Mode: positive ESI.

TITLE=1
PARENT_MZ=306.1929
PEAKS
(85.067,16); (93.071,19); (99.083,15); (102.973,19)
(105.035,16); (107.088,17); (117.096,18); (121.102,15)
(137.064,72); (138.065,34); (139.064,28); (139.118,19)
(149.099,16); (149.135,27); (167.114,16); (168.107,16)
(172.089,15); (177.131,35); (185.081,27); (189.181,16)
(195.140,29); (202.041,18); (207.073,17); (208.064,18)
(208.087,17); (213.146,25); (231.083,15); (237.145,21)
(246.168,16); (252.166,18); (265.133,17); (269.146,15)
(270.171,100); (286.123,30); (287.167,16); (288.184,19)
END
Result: Precursor loses H2O to 288.184, 2 H2O to 270.171. By mass alone: 149.135 C11H17+, 99.083 C6H11O+, 93.071 C7H9+, 85.067 C5H9O+. Observed at 2.0 min.

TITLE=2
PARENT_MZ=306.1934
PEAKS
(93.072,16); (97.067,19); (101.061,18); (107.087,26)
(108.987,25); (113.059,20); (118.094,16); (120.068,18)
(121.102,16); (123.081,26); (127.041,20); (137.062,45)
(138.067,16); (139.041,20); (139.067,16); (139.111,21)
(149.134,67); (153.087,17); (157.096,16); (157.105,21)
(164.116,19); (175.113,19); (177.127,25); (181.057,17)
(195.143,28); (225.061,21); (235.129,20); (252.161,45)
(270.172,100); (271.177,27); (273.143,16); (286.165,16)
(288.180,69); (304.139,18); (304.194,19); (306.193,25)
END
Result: Best ion formula, uncertain: C14H28NO6+. The call may need more than this one scan. Observed at 2.1 min.
Peak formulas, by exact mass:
306.193 C14H28NO6+ (precursor)
270.172 C14H24NO4+ loss of 2 H2O
252.161 C14H22NO3+ loss of 3 H2O
177.127 C12H17O+
175.113 C12H15O+
149.134 C11H17+
139.111 C9H15O+
139.041 C7H7O3+
137.062 C8H9O2+
127.041 C6H7O3+
123.081 C8H11O+
121.102 C9H13+
107.087 C8H11+
101.061 C5H9O2+
97.067 C6H9O+
93.072 C7H9+

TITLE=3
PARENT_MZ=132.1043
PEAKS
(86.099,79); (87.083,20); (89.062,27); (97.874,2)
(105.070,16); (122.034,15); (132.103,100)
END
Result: Best ion formula, uncertain: C6H14NO2+. This scan alone may not settle the call. Observed at 2.1 min.

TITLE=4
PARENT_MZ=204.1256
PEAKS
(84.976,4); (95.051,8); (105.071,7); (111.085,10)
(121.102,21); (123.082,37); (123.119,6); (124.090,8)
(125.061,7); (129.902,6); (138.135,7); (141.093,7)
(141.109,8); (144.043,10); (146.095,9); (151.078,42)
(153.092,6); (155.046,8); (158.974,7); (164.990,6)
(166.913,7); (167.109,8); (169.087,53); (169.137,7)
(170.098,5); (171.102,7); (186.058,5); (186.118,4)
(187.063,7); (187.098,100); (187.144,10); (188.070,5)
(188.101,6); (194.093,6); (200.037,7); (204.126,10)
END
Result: Best ion formula, uncertain: C9H18NO4+. Observed at 2.1 min.
Peak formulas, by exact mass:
204.126 C9H18NO4+ (precursor)
187.098 C9H15O4+ loss of NH3
169.087 C9H13O3+ loss of H2O + NH3
151.078 C9H11O2+ loss of 2 H2O + NH3
141.093 C8H13O2+ loss of CH5NO2
125.061 C7H9O2+ loss of C2H9NO2
123.082 C8H11O+ loss of CH7NO3
105.071 C8H9+ loss of CH9NO4
95.051 C6H7O+

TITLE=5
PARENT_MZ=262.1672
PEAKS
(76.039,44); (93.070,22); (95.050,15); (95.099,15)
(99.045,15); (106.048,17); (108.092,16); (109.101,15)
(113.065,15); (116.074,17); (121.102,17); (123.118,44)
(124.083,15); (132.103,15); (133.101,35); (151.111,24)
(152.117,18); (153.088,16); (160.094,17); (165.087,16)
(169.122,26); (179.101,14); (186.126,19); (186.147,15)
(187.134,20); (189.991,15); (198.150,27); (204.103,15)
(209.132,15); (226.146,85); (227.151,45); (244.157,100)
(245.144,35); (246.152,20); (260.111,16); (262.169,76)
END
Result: Best ion formula, uncertain: C12H24NO5+. Observed at 2.1 min.
Peak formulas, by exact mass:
262.169 C12H24NO5+ (precursor)
244.157 C12H22NO4+ loss of H2O
226.146 C12H20NO3+ loss of 2 H2O
198.150 C11H20NO2+ loss of CH2O2 + H2O
187.134 C10H19O3+ loss of C2H5NO2
169.122 C10H17O2+ loss of C2H7NO3
133.101 C10H13+
132.103 C6H14NO2+
123.118 C9H15+
121.102 C9H13+
109.101 C8H13+
99.045 C5H7O2+
95.050 C6H7O+
93.070 C7H9+
76.039 C2H6NO2+

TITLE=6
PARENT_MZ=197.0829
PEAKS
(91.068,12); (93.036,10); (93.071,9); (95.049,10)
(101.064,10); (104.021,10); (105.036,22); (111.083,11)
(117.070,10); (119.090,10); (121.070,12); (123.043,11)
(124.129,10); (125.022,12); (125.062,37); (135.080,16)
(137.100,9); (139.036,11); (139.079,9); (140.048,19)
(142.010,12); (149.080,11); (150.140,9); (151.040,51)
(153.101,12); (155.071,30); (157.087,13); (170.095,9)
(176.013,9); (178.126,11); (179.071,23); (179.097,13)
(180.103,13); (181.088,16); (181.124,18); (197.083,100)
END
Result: The ion is C10H13O4+. Observed at 2.1 min.

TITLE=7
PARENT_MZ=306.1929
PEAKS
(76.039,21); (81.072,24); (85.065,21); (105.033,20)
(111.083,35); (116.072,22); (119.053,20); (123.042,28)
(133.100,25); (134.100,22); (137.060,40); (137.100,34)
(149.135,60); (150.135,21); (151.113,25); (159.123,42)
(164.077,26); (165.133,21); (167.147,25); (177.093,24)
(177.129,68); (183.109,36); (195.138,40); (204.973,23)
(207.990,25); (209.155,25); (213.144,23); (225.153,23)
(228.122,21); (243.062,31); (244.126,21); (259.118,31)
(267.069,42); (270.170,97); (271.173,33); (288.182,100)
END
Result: Precursor loses H2O to 288.182, 2 H2O to 270.170. Ranked ion formulas (unconfirmed): C14H28NO6+, score 0.86. The first would be C14H27NO6 as [M+H]+. If C14H28NO6+: fragment formulas: 288.182 C14H26NO5+, 270.170 C14H24NO4+, 209.155 C13H21O2+, 195.138 C12H19O2+, 177.129 C12H17O+, 177.093 C11H13O2+, 151.113 C10H15O+, 149.135 C11H17+, 137.060 C8H9O2+, 116.072 C5H10NO2+, 111.083 C7H11O+, 105.033 C7H5O+, 85.065 C5H9O+, 76.039 C2H6NO2+. Observed at 2.1 min.

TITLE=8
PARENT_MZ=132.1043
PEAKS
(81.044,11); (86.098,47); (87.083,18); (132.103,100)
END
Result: C6H14NO2+; most likely C6H13NO2 as [M+H]+. No structure assigned. This scan alone may not settle the call. Observed at 2.1 min.
Peak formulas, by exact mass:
132.103 C6H14NO2+ (precursor)
86.098 C5H12N+ loss of CH2O2

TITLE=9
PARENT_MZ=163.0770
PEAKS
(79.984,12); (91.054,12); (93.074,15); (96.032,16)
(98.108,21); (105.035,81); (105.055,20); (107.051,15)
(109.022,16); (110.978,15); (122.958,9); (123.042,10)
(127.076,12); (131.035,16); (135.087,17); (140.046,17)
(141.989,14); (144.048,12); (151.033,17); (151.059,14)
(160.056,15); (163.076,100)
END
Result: Best ion formula, uncertain: C10H11O2+. Much of the strong signal is not assigned to this ion. Observed at 2.1 min.

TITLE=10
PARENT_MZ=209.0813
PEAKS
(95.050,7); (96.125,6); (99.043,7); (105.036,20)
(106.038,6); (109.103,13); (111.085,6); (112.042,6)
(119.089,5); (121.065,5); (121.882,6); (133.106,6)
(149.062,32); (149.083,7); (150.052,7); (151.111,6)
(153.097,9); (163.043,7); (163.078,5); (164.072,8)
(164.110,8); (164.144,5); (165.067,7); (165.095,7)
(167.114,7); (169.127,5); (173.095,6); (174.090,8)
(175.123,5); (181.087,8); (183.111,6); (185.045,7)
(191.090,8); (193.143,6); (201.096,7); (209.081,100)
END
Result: Best ion formula, uncertain: C9H14NaO4+. Another ion of the same compound would help confirm this. Observed at 2.2 min.

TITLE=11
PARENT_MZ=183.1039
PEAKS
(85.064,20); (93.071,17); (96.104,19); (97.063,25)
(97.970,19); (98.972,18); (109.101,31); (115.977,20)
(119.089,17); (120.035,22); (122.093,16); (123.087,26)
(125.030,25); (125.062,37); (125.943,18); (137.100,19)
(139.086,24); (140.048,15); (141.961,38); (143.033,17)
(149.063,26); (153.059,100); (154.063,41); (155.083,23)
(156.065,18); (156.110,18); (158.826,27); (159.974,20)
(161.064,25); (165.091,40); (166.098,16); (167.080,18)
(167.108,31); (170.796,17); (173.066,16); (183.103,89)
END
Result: Best ion formula, uncertain: C10H15O3+. Much of the strong signal is not assigned to this ion. Observed at 2.2 min.

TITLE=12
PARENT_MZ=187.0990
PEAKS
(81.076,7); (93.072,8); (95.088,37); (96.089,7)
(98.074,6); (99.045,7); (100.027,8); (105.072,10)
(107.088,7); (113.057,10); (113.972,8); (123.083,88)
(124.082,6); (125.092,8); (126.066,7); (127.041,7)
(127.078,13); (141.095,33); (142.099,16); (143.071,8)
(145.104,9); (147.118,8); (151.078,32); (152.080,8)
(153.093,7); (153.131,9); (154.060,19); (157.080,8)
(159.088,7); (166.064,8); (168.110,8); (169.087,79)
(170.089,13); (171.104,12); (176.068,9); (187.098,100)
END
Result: C9H15O4+; most likely C9H14O4 as [M+H]+. No structure assigned. Observed at 2.2 min.
Peak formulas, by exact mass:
187.098 C9H15O4+ (precursor)
169.087 C9H13O3+ loss of H2O
151.078 C9H11O2+ loss of 2 H2O
143.071 C7H11O3+ loss of C2H4O
127.078 C7H11O2+ loss of C2H4O2
127.041 C6H7O3+ loss of C3H8O
123.083 C8H11O+ loss of CH2O2 + H2O
105.072 C8H9+ loss of CH6O4
99.045 C5H7O2+ loss of C4H8O2
95.088 C7H11+ loss of C2H4O4

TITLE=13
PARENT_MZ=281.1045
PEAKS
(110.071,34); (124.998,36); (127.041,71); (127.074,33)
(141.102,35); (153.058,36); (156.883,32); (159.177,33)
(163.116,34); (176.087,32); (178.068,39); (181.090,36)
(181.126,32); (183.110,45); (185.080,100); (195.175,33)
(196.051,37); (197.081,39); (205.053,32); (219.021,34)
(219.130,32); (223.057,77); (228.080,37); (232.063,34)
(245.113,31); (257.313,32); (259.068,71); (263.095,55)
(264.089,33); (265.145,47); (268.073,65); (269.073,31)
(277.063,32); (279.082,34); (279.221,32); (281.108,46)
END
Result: Best ion formula, uncertain: C14H17O6+. Possibly formed in the source. Much of the strong signal is not assigned to this ion. Observed at 2.2 min.

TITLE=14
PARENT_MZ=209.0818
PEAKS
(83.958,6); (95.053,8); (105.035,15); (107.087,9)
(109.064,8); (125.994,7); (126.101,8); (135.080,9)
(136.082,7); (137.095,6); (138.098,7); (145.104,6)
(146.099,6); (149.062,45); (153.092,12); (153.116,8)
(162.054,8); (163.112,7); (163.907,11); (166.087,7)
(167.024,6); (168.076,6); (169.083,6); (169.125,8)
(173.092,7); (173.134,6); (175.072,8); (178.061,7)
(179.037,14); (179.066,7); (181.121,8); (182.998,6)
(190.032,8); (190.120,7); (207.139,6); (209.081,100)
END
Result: Best ion formula, uncertain: C11H13O4+. Observed at 2.2 min.

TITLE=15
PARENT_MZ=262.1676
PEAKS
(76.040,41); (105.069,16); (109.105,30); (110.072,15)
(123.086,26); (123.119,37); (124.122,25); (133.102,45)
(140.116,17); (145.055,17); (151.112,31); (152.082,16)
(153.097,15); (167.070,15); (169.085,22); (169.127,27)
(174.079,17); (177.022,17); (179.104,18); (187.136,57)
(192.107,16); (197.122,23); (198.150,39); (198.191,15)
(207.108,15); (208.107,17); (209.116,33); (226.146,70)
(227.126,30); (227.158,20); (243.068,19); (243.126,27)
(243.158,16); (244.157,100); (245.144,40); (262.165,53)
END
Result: Best ion formula, uncertain: C12H24NO5+. Observed at 2.2 min.

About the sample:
Organism: Homo sapiens
Acquired on: maXis
Preparation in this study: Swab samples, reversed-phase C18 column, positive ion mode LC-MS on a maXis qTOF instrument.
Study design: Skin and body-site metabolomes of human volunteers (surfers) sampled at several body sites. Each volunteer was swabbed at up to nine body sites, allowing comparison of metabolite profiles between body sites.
Material: swab, ear
Method: C18 column, positive mode, maXis
Title: Surferbiome Morocco
MassIVE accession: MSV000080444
